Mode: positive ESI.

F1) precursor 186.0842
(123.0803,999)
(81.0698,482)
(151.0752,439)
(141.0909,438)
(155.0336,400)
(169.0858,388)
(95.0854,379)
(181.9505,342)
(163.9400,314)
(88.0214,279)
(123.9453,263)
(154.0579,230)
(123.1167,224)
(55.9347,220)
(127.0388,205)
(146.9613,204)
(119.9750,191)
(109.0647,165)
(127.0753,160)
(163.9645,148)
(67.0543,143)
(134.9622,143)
Ion formula probably C9H13O4+. The selected precursor is its M+1 isotope peak. Estimated probability 0.53. RT = 60 s

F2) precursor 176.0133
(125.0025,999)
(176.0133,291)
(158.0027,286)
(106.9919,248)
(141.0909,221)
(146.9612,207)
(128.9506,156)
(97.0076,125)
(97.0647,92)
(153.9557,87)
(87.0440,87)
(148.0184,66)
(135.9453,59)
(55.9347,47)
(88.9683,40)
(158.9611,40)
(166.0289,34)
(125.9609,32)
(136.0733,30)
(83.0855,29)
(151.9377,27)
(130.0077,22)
Mass differences fit H2O to 158.0027. No confident formula. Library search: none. RT = 60 s

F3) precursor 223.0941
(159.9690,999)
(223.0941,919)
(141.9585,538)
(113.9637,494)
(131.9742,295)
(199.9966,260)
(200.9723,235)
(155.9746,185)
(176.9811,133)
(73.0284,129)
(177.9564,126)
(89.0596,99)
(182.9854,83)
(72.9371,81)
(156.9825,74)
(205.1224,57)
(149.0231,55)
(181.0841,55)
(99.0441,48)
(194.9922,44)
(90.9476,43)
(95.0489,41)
Ion formula probably C10H16NaO4+. This ion alone may not settle the call. Some main peaks are unassigned, so the spectrum may be mixed. RT = 60 s

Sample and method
Source given for the study: built environment
Acquired on: Q Exactive
Preparation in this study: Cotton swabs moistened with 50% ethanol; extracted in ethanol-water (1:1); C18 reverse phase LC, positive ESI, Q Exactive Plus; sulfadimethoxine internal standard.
This injection: extract: 50% ethanol; setting: office building; surface location: elevatorFloor; method: C18 positive ESI Q Exactive Plus; material: vinyl surface swab
Data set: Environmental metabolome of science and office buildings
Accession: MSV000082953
